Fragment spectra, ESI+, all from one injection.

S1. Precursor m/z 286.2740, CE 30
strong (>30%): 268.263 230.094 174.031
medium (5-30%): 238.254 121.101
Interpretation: Ion C17H36NO2+, likely [M+H]+ of C17H35NO2; structure open. The spectrum may be mixed. RT 123 s.

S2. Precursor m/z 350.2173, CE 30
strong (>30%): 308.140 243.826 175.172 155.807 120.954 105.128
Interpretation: Composition C16H32NO7+; not identified further. This scan alone may not settle the call. Much of the strong signal is not assigned to this ion. The spectrum may be mixed. RT 123 s.

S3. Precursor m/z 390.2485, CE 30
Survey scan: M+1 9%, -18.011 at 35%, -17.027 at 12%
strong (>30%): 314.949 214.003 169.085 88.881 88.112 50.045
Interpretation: Ion formula probably C19H36NO7+. This scan alone may not settle the call. Much of the strong signal is not assigned to this ion. RT 123 s.

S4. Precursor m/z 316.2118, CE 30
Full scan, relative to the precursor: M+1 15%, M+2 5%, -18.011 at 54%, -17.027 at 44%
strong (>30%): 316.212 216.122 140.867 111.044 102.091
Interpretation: Ion formula probably C16H30NO5+. Confidence 0.88. RT 123 s.
Fragment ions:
  102.091 C5H12NO+
  111.044 C6H7O2+
  216.122 C10H18NO4+ loss of C6H12O
  316.212 precursor
Possible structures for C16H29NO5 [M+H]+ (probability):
  COC(=O)CCC(=O)OCCN1C(C)(C)CC(O)CC1(C)C: 0.26
  other: 0.74

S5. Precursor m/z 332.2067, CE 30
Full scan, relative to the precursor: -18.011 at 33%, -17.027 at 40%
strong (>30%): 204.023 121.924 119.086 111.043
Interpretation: Ion formula probably C16H30NO6+. This scan alone may not settle the call. Confidence 0.71. RT 123 s.
Fragment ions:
  111.043 C6H7O2+
  119.086 C9H11+

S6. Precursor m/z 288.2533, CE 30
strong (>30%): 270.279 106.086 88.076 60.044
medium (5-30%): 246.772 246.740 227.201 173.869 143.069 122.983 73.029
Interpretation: Tentatively Lauryl diethanolamide, CCCCCCCCCCCC(=O)N(CCO)CCO or a related isomer (C16H33NO3, [M+H]+). This scan alone may not settle the call. Confidence 0.58. The spectrum may be mixed. RT 123 s.
Fragment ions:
  60.044 C2H6NO+
  73.029 C3H5O2+
  88.076 C4H10NO+
  106.086 C4H12NO2+ loss of C12H22O
  143.069 C7H11O3+ loss of C9H23N
Possible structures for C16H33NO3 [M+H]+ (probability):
  Lauryl diethanolamide, CCCCCCCCCCCC(=O)N(CCO)CCO: 0.29
  other: 0.71

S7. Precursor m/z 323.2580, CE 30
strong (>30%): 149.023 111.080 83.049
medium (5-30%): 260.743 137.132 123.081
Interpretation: Ion formula probably C20H35O3+. The spectrum may be mixed. RT 123 s.

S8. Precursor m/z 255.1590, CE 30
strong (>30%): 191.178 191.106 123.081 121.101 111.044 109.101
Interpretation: Ion formula probably C14H23O4+. Confidence 0.69. The spectrum may be mixed. RT 123 s.
Fragment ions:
  109.101 C8H13+ loss of C6H10O4
  111.044 C6H7O2+ loss of C8H16O2
  121.101 C9H13+ loss of C5H10O4
  191.106 C12H15O2+ loss of C2H8O2

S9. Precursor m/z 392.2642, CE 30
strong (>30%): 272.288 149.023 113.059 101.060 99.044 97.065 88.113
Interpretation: Ion formula probably C19H38NO7+. Confidence 0.51. The spectrum may be mixed. RT 124 s.
Fragment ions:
  88.113 C5H14N+
  97.065 C6H9O+
  99.044 C5H7O2+
  101.060 C5H9O2+
  113.059 C6H9O2+
  149.023 C8H5O3+

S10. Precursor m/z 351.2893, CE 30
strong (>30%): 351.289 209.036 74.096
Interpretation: Ion formula probably C22H39O3+. This scan alone may not settle the call. The spectrum may be mixed. RT 124 s.

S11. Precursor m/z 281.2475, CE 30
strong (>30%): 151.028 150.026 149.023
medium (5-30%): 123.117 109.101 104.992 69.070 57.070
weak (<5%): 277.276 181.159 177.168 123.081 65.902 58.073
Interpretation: Ion formula probably C18H33O2+. This scan alone may not settle the call. Much of the strong signal is not assigned to this ion. The spectrum may be mixed. RT 124 s.

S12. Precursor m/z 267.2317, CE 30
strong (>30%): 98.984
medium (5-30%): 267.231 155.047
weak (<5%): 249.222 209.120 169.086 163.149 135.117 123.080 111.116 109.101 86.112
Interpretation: Ion formula probably C17H31O2+. This scan alone may not settle the call. Much of the strong signal is not assigned to this ion. The spectrum may be mixed. RT 125 s.

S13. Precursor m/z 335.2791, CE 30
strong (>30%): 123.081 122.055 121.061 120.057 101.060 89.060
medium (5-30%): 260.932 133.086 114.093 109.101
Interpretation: Ion C18H39O5+, likely [M+H]+ of C18H38O5; structure open. The spectrum may be mixed. RT 125 s.

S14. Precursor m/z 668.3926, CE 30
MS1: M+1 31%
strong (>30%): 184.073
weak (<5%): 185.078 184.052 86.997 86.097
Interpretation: Candidate ion formulas, none certain: C30H64NNaO9PS+ (75% of fragment height). RT 125 s.

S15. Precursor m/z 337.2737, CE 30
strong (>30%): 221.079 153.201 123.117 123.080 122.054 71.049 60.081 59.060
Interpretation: Ion formula probably C21H37O3+. This scan alone may not settle the call. Much of the strong signal is not assigned to this ion. The spectrum may be mixed. RT 125 s.

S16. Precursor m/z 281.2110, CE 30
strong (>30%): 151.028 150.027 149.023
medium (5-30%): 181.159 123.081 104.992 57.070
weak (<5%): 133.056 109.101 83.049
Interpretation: By mass alone: 123.081 C8H11O+, 57.070 C4H9+. The spectrum may be mixed. RT 125 s.

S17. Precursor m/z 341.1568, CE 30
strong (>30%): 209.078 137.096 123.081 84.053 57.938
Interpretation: Ion formula probably C15H26NaO7+. This ion alone may not settle the call. Confidence 0.90. The spectrum may be mixed. RT 125 s.
Fragment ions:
  123.081 C8H11O+
  137.096 C9H13O+
  209.078 C9H14NaO4+ loss of C6H12O3

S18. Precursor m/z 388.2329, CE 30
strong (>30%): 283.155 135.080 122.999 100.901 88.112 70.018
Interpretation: Ion formula probably C19H34NO7+. This ion alone may not settle the call. Confidence 0.83. The spectrum may be mixed. RT 125 s.
Fragment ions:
  88.112 C5H14N+
  135.080 C9H11O+
  283.155 C18H21NO2+•

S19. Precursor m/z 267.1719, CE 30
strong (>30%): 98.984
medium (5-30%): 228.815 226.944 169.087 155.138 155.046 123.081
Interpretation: [M+H]+ of C12H27O4P, probably Tributyl phosphate, CCCCOP(=O)(OCCCC)OCCCC. Likely class: Organic phosphoric acids and derivatives. Confidence 0.87. The spectrum may be mixed. RT 126 s.
Fragment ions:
  98.984 H4O4P+ loss of C12H24
  123.081 C8H11O+ loss of C4H17O3P
  155.046 C4H12O4P+ loss of C8H16
Possible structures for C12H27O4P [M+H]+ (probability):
  Tributyl phosphate, CCCCOP(=O)(OCCCC)OCCCC: 0.87
  other: 0.13

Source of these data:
Mass spectrometer: Thermo Orbitrap ID-X Tribrid
Method: positive mode lipidomics, C18
Run type: pooled QC
Run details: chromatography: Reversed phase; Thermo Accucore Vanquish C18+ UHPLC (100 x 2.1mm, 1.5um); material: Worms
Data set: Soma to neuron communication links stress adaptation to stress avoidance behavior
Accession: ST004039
